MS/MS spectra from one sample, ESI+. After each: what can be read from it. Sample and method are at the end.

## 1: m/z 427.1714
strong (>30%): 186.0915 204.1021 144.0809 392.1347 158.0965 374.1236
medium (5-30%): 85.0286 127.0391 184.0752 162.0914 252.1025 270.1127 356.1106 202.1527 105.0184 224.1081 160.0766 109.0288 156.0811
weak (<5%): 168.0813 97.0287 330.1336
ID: Losses from the precursor: H2O + NH3 to 392.1347. Candidate ion formulas, none certain: C19H27N2O9+ (95% of fragment height). The first would be C19H26N2O9 as [M+H]+. Assuming C19H27N2O9+: peaks explained: 392.1347 C19H22NO8+, 374.1236 C19H20NO7+, 330.1336 C18H20NO5+, 270.1127 C16H16NO3+, 252.1025 C16H14NO2+, 224.1081 C15H14NO+, 204.1021 C12H14NO2+, 186.0915 C12H12NO+, 184.0752 C12H10NO+, 168.0813 C12H10N+, 162.0914 C10H12NO+, 160.0766 C10H10NO+, 158.0965 C11H12N+, 156.0811 C11H10N+, 144.0809 C10H10N+, 127.0391 C6H7O3+, 109.0288 C6H5O2+, 105.0184 C3H5O4+, 97.0287 C5H5O2+, 85.0286 C4H5O2+. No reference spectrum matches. Elutes at 2.8 min.

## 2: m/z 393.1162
strong (>30%): 393.1157 [precursor] 349.1262 [C16H22NaO7+]
medium (5-30%): 307.1145 [C14H20NaO6+]
weak (<5%): 127.0385
ID: Best ion formula, uncertain: C17H22NaO9+. Confidence 0.71. Elutes at 2.7 min.

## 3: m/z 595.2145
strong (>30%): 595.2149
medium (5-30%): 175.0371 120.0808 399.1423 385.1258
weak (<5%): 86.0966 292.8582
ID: By mass alone: 120.0808 C8H10N+, 86.0966 C5H12N+. Commonly read as 120.0808 (phenylalanine immonium), 86.0966 (leucine or isoleucine immonium), though other structures fit. Formula: undetermined. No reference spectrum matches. Elutes at 2.6 min.

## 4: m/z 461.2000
strong (>30%): 417.2099 [C18H34NaO9+] 461.2002 [precursor] 375.1994 [C16H32NaO8+]
medium (5-30%): 213.1465 [C10H22NaO3+]
weak (<5%): 241.1421
ID: Best ion formula, uncertain: C19H34NaO11+. Confidence 0.67. Elutes at 3.1 min.

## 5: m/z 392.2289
strong (>30%): 185.1173 [C10H17O3+]
medium (5-30%): 97.0649 [C6H9O+] 88.0344 341.3710 253.7269 76.0061 140.0567 104.8880 203.8327 88.0398
ID: Best ion formula, uncertain: C18H34NO8+. This ion alone may not settle the call. Confidence 0.54. Elutes at 2.6 min.

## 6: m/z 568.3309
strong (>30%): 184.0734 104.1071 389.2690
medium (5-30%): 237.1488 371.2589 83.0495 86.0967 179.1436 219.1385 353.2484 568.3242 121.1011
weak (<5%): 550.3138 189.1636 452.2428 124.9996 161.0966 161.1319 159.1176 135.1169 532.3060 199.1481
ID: By mass alone: 104.1071 C5H14NO+, 86.0967 C5H12N+, 83.0495 C5H7O+. Commonly read as 104.1071 (choline), though other structures fit. Formula: undetermined. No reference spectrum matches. Elutes at 3.0 min.

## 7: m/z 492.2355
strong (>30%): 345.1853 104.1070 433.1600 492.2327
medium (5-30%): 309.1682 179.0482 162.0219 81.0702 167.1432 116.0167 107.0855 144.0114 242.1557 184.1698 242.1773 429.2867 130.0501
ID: By mass alone: 167.1432 C11H19O+, 130.0501 C5H8NO3+, 107.0855 C8H11+, 104.1070 C5H14NO+, 81.0702 C6H9+. Commonly read as 104.1070 (choline), though other structures fit. Formula: undetermined. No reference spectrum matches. Elutes at 2.6 min.

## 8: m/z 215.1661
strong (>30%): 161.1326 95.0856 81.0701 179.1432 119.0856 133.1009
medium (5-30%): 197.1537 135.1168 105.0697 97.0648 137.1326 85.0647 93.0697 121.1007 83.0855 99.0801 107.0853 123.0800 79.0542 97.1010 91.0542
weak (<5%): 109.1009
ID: By mass alone: 161.1326 C12H17+, 137.1326 C10H17+, 97.0648 C6H9O+, 95.0856 C7H11+, 83.0855 C6H11+, 81.0701 C6H9+. Formula: undetermined. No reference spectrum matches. Elutes at 2.8 min.

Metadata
Sample origin: Cucumis melo
Instrument: Q Exactive
Run details: time: 5 days; material: root, start section; treatment: uninoculated control
Project: bacterized roots
Keywords: Bacterized melon roots
